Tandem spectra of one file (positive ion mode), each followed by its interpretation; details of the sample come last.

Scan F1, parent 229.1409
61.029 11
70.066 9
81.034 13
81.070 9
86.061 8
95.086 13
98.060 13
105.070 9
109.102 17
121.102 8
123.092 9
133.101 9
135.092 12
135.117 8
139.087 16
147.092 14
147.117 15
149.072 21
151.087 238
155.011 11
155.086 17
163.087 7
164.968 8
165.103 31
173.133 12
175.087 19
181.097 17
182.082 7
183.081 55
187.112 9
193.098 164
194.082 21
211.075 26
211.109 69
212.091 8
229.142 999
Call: Fragments with one fitting formula: 135.092 C8H11N2+. Elutes at 13.5 min.

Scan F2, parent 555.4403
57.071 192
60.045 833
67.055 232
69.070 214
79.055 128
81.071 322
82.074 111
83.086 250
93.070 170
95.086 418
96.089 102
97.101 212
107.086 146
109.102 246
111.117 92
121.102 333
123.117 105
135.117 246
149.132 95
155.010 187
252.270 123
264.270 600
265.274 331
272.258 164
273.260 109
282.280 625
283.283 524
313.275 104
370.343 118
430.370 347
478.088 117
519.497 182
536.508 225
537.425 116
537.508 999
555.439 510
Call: Fragments with one fitting formula: 135.117 C10H15+, 123.117 C9H15+, 121.102 C9H13+, 111.117 C8H15+, 109.102 C8H13+, 107.086 C8H11+, 97.101 C7H13+, 95.086 C7H11+, 93.070 C7H9+, 83.086 C6H11+, 81.071 C6H9+, 79.055 C6H7+, 69.070 C5H9+, 67.055 C5H7+, 60.045 C2H6NO+, 57.071 C4H9+. Elutes at 13.5 min.

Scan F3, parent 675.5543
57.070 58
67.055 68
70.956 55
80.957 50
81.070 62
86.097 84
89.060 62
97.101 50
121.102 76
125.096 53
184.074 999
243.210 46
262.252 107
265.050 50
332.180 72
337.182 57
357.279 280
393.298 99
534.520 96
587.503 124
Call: Fragments with one fitting formula: 125.096 C8H13O+, 121.102 C9H13+, 89.060 C4H9O2+, 86.097 C5H12N+, 81.070 C6H9+, 67.055 C5H7+, 57.070 C4H9+. Elutes at 13.5 min.

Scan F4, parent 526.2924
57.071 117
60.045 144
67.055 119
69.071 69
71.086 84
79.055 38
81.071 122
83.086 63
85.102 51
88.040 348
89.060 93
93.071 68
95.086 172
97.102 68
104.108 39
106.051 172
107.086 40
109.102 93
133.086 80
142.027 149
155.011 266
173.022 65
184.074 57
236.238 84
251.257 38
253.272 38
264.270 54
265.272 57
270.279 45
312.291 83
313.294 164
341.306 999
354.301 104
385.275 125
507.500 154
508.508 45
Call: Precursor loses C2H8NO4P to 385.275. Candidate ion formulas, none certain: C27H45NO7P+, score 0.78. Top candidate: [M+H]+ of C27H44NO7P. If C27H45NO7P+: fragments: 354.301 C21H40NO3+, 341.306 C21H41O3+, 312.291 C19H38NO2+, 264.270 C18H34N+, 236.238 C16H30N+, 184.074 C5H15NO4P+, 173.022 C3H10O6P+, 155.011 C3H8O5P+, 142.027 C2H9NO4P+, 109.102 C8H13+, 107.086 C8H11+, 106.051 C3H8NO3+, 97.102 C7H13+, 95.086 C7H11+, 93.071 C7H9+, 88.040 C3H6NO2+, 85.102 C6H13+, 83.086 C6H11+, 81.071 C6H9+, 71.086 C5H11+, 69.071 C5H9+, 67.055 C5H7+, 60.045 C2H6NO+, 57.071 C4H9+. Elutes at 13.5 min.

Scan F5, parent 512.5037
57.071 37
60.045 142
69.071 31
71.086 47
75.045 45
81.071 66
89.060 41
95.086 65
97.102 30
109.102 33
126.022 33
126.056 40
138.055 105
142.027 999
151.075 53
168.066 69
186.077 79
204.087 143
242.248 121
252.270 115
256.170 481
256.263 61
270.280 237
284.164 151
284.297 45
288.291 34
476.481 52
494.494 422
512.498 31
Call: Composition C32H66NO3+; not identified further. Elutes at 13.5 min.

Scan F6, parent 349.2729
69.071 62 C5H9+
71.086 120 C5H11+
81.070 89 C6H9+
83.086 48 C6H11+
93.070 57 C7H9+
95.050 75 C6H7O+
95.086 147 C7H11+
96.886 49
97.101 39 C7H13+
109.101 84 C8H13+
121.102 45 C9H13+
135.117 53 C10H15+
148.928 46
151.039 49 C8H7O3+
151.075 74 C9H11O2+
179.144 233 C12H19O+
225.092 94
293.211 88
303.196 90
306.122 66
332.223 55
349.275 999 C22H37O3+ precursor
Call: Ion formula probably C22H37O3+. Confidence 0.68. Elutes at 13.5 min.
Possible structures for C22H36O3 [M+H]+ (probability): 0.05 3-[(Z)-heptadec-8-enyl]-4-methylfuran-2,5-dione, CCCCCCCCC=CCCCCCCCC1=C(C)C(=O)OC1=O; 0.05 3-octadec-1-enylfuran-2,5-dione, CCCCCCCCCCCCCCCCC=CC1=CC(=O)OC1=O; 0.90 something else

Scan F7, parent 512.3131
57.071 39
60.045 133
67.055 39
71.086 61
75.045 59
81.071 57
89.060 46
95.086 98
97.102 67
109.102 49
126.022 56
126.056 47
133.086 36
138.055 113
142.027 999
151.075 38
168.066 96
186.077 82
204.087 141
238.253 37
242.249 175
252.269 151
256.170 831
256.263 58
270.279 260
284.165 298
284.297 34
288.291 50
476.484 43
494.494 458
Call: Fragments with one fitting formula: 168.066 C8H10NO3+, 138.055 C7H8NO2+, 97.102 C7H13+, 95.086 C7H11+, 81.071 C6H9+, 75.045 C3H7O2+, 71.086 C5H11+, 60.045 C2H6NO+. Elutes at 13.5 min.

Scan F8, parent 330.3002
56.050 30 C3H6N+
57.071 159 C4H9+
60.045 45 C2H6NO+
69.071 43 C5H9+
71.086 109 C5H11+
74.061 329 C3H8NO+
81.071 24 C6H9+
83.086 25 C6H11+
85.102 81 C6H13+
86.097 218 C5H12N+
88.076 36 C4H10NO+
95.086 57 C7H11+
102.055 60 C4H8NO2+
106.050 44 C3H8NO3+
109.102 37 C8H13+
120.066 574 C4H10NO3+
123.117 22
173.133 24 C13H17+
181.134 25
209.093 26
269.190 36
284.296 149 C18H38NO+
312.327 84
313.214 339
330.301 999 C19H40NO3+ precursor
Call: [M+H]+ of C19H39NO3; probably CCCCCCCCCCCCCCCNC(C(=O)O)C(C)O or a near isomer. Confidence 0.76. Elutes at 13.5 min.
Possible structures for C19H39NO3 [M+H]+ (probability): 0.18 CCCCCCCCCCCCCCCNC(C(=O)O)C(C)O; 0.82 something else

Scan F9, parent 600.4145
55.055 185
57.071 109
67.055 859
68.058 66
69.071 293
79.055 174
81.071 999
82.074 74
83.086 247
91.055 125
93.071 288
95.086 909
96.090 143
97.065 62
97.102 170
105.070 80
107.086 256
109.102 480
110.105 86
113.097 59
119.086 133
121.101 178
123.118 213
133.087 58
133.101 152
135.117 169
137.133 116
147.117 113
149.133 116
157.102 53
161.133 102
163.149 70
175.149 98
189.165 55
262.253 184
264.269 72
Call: Fragments with one fitting formula: 163.149 C12H19+, 161.133 C12H17+, 157.102 C12H13+, 149.133 C11H17+, 147.117 C11H15+, 137.133 C10H17+, 135.117 C10H15+, 133.101 C10H13+, 133.087 C6H13O3+, 123.118 C9H15+, 121.101 C9H13+, 119.086 C9H11+, 113.097 C7H13O+, 109.102 C8H13+, 107.086 C8H11+, 105.070 C8H9+, 97.102 C7H13+, 97.065 C6H9O+, 95.086 C7H11+, 93.071 C7H9+, 91.055 C7H7+, 83.086 C6H11+, 81.071 C6H9+, 79.055 C6H7+, 69.071 C5H9+, 67.055 C5H7+, 57.071 C4H9+. Elutes at 13.5 min.

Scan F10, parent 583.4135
57.071 202 C4H9+
60.045 243
67.055 145 C5H7+
69.070 142 C5H9+
71.086 144 C5H11+
81.071 235 C6H9+
83.086 204 C6H11+
85.102 155 C6H13+
93.070 124 C7H9+
95.086 335 C7H11+
97.102 183 C7H13+
98.984 100
107.086 172 C8H11+
109.102 229 C8H13+
119.086 140 C9H11+
121.102 200 C9H13+
123.117 98 C9H15+
133.101 119 C10H13+
135.117 136 C10H15+
145.101 97 C11H13+
149.133 69 C11H17+
155.011 999
157.102 64 C12H13+
175.148 110 C13H19+
223.149 75 C17H19+
264.268 154
282.280 365
283.287 67
300.289 65
301.213 77
311.177 394
327.228 167
341.306 412 C21H41O3+
398.371 78
564.536 202
565.541 235
Call: Ion formula probably C40H55O3+. The call may need more than this one scan. Confidence 0.55. Elutes at 13.5 min.
Possible structures (probability): 0.04 violaxanthin, CC(C=CC=C(C)C=CC12OC1(C)CC(O)CC2(C)C)=CC=CC=C(C)C=CC=C(C)C=CC12OC1(C)CC(O)CC2(C)C as [M+H-H2O]+; 0.03 7,8-Didehydrodeepoxysalmoxanthin/ Gobiusxanthin, CC(C#CC1=C(C)CC(O)CC1(C)C)=CC=CC(C)=CC=CC=C(C)C=CC=C(C)C=CC1(O)C(C)=CC(O)CC1(C)C as [M+H]+; 0.03 Cyclodiadinoxanthin, CC(C#CC1=C(C)CC(O)CC1(C)C)=CC=CC(C)=CC=CC=C(C)C=CC=C(C)C=CC12OC(CC1(C)C)CC2(C)O as [M+H]+; 0.90 something else

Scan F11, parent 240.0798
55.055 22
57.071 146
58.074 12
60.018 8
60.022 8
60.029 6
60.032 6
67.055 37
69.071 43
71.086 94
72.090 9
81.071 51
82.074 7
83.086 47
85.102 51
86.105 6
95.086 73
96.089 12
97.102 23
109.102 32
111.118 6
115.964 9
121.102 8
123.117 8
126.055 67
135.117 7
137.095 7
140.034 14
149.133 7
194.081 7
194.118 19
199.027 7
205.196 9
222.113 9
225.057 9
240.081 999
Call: Candidate ion formulas, none certain: C10H14N3O2S+, score 0.79. Top candidate: [M+H]+ of C10H13N3O2S. If C10H14N3O2S+: peaks explained: 126.055 C6H8NO2+, 121.102 C9H13+, 109.102 C8H13+, 97.102 C7H13+, 95.086 C7H11+, 83.086 C6H11+, 81.071 C6H9+, 71.086 C5H11+, 69.071 C5H9+, 67.055 C5H7+, 57.071 C4H9+, 55.055 C4H7+. Elutes at 13.5 min.

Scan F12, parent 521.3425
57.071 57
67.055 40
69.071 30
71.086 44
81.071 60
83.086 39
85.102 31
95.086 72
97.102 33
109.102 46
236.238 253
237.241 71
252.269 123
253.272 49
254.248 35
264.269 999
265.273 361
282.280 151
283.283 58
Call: Fragments with one fitting formula: 95.086 C7H11+, 81.071 C6H9+, 57.071 C4H9+. Elutes at 13.5 min.

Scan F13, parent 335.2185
57.071 34 C4H9+
67.055 79 C5H7+
69.071 65 C5H9+
79.055 39 C6H7+
81.071 147 C6H9+
83.086 56 C6H11+
93.070 57 C7H9+
95.086 179 C7H11+
97.101 35 C7H13+
98.985 91
105.070 45 C8H9+
107.087 53 C8H11+
109.102 124 C8H13+
121.102 71 C9H13+
123.118 44 C9H15+
133.102 44 C10H13+
135.118 51 C10H15+
136.113 112
145.102 34 C11H13+
147.118 42 C11H15+
164.108 431
173.133 32 C13H17+
189.008 38
192.102 69
210.113 35
213.790 32
261.221 37
270.868 38
290.154 156
306.132 36
335.219 999 C18H32NaO4+ precursor
Call: Ion formula probably C18H32NaO4+. A better scan would help confirm this. Confidence 0.78. Elutes at 13.5 min.

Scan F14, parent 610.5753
57.071 72 C4H9+
60.045 486 C2H6NO+
67.055 143 C5H7+
69.071 130 C5H9+
79.055 82 C6H7+
81.070 204 C6H9+
83.086 125 C6H11+
85.102 66 C6H13+
88.040 144 C3H6NO2+
93.070 104 C7H9+
95.086 232 C7H11+
97.102 117 C7H13+
103.949 55
104.108 126 C5H14NO+
109.102 165 C8H13+
121.101 232 C9H13+
135.117 206 C10H15+
149.133 97 C11H17+
184.074 172
260.286 65
262.254 458 C18H32N+
264.270 797 C18H34N+
282.280 639 C18H36NO+
328.321 199 C20H42NO2+
355.071 59
425.401 283 C27H53O3+
574.558 112 C38H72NO2+
592.569 999 C38H74NO3+
Call: Probably Cer 38:1;O3, C38H75NO4, as [M+H]+. Confidence 0.89. Elutes at 13.5 min.

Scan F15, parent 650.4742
57.071 71 C4H9+
60.045 130 C2H6NO+
67.055 31
69.071 44 C5H9+
71.086 61 C5H11+
81.070 99 C6H9+
83.086 71 C6H11+
85.102 69 C6H13+
95.086 113 C7H11+
97.102 54 C7H13+
103.961 36
109.101 84 C8H13+
111.117 51 C8H15+
123.116 42 C9H15+
184.074 115 C5H15NO4P+
264.269 139
265.269 36
280.265 39
363.043 43
491.508 41
508.510 279 C33H66NO2+
509.519 999
552.537 89
Call: Composition C34H69NO8P+; not identified further. Class: Glycerophospholipids. A better scan would help confirm this. Confidence 0.94. Elutes at 13.5 min.

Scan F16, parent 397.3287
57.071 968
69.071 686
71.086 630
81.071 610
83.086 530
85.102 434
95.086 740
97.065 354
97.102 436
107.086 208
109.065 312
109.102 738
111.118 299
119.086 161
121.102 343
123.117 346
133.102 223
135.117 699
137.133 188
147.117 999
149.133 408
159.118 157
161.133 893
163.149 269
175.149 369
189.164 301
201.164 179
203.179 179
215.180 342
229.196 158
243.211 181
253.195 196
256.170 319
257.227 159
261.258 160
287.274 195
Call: Fragments with one fitting formula: 163.149 C12H19+, 161.133 C12H17+, 159.118 C12H15+, 149.133 C11H17+, 147.117 C11H15+, 137.133 C10H17+, 135.117 C10H15+, 133.102 C10H13+, 123.117 C9H15+, 121.102 C9H13+, 119.086 C9H11+, 111.118 C8H15+, 109.102 C8H13+, 109.065 C7H9O+, 107.086 C8H11+, 97.102 C7H13+, 97.065 C6H9O+, 95.086 C7H11+, 85.102 C6H13+, 83.086 C6H11+, 81.071 C6H9+, 71.086 C5H11+, 69.071 C5H9+, 57.071 C4H9+. Candidate ion formulas, none certain: C22H46NaO4+, score 0.11. Elutes at 13.5 min.

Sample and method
Source given for the study: cereal vinegar sediment (food)
Mass spectrometer: Q Exactive HF-X
This injection: extract: 80% methanol; material: cereal vinegar sediment; method: positive mode, HSS T3, Q Exactive HF-X
Study: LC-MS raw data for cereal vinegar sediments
